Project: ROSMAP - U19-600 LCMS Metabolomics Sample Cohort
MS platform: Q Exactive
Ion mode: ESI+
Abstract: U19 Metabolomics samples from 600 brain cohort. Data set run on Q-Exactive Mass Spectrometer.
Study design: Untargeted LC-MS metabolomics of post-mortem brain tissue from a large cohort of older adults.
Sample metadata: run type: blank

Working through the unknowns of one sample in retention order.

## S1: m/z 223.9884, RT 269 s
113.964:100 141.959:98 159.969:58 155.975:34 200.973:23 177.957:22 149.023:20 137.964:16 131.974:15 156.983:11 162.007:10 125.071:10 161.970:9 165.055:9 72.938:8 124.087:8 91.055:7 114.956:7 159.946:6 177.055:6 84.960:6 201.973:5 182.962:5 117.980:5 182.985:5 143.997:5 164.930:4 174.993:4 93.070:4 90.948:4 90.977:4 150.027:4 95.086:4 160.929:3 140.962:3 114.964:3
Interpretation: Reads as inorganic or metal-containing ion. (p = 0.80)

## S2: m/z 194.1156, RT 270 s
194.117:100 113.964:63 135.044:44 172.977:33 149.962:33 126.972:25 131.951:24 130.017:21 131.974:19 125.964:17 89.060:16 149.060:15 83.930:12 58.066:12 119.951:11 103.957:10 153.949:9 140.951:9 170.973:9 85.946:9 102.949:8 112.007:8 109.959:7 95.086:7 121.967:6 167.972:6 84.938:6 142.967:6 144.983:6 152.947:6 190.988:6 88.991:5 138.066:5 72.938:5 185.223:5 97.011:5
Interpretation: Reads as inorganic or metal-containing ion. This scan alone may not settle the call. (p = 0.78)

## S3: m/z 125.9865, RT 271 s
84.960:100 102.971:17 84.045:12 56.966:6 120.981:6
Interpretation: Likely calcium adduct ion: CaC3H4NO2+. (p = 0.65)

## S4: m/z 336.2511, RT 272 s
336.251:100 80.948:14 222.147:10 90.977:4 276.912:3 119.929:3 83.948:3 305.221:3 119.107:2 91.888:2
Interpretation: The ion is C18H35NNaO3+. This scan alone may not settle the call.

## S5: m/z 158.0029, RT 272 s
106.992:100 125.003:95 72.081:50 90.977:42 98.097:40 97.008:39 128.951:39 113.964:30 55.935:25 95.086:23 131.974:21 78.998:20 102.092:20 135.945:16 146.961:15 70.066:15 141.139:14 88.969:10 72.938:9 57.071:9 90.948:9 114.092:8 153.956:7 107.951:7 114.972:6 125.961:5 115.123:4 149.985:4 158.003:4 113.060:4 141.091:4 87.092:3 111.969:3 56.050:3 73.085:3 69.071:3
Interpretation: No confident formula. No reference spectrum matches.

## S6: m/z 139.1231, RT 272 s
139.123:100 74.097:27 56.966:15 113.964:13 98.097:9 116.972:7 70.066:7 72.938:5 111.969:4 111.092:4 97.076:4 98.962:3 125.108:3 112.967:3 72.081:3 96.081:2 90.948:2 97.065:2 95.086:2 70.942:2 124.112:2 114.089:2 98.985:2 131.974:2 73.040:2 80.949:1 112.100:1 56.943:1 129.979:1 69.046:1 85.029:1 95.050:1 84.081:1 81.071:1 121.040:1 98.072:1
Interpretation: Mass differences fit C2H4 to 111.092, C3H6 to 97.076. Tentative composition C8H15N2+. This spectrum alone may not be enough to confirm it. (p = 0.73)

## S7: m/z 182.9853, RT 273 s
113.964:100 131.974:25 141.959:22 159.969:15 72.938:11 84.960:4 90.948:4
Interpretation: Reads as inorganic or metal-containing ion. (p = 0.80)

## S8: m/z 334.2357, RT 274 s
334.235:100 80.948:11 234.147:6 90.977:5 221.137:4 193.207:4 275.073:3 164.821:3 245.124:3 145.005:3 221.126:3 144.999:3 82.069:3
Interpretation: Tentative composition C18H33NNaO3+. This scan alone may not settle the call.

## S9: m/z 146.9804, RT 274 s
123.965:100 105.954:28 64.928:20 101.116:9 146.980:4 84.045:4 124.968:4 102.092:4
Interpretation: Reads as inorganic or metal-containing ion. (p = 0.80)

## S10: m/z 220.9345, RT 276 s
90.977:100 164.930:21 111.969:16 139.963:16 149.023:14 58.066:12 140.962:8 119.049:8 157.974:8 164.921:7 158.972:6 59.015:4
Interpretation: Reads as inorganic or metal-containing ion. (p = 0.80)

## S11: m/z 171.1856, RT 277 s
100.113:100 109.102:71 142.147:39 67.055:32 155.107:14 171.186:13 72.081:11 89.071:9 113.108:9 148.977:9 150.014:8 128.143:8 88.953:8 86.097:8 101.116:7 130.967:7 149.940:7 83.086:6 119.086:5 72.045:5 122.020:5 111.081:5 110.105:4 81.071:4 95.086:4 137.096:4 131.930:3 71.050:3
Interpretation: Likely formula C10H22N2 ([M+H]+, ion C10H23N2+). (p = 0.84)

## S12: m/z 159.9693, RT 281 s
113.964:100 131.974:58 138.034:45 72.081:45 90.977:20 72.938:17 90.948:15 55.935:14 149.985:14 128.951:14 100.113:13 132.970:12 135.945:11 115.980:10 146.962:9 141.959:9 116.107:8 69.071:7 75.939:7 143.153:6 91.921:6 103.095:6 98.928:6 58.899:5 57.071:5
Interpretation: Reads as inorganic or metal-containing ion. (p = 0.80)

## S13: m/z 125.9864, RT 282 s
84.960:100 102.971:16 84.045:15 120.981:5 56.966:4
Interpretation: Likely calcium adduct ion: CaC3H4NO2+. (p = 0.65)

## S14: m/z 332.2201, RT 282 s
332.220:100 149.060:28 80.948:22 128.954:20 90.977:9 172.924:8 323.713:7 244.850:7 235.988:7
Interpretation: Tentative composition C18H31NNaO3+. This scan alone may not settle the call.

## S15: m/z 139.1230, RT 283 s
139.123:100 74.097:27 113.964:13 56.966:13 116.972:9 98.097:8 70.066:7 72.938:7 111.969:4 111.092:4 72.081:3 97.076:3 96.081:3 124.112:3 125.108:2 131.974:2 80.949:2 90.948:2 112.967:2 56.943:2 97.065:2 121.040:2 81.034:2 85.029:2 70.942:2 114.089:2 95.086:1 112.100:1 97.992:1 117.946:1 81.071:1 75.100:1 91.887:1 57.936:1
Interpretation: Mass differences fit C2H4 to 111.092, C3H6 to 97.076. Tentative composition C8H15N2+. This spectrum alone may not be enough to confirm it. (p = 0.73)

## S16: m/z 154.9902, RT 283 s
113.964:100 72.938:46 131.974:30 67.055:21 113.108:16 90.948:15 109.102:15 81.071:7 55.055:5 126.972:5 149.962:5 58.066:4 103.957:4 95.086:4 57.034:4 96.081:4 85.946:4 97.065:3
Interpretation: Likely iron adduct ion: FeC4H7N2O+. (p = 0.94)
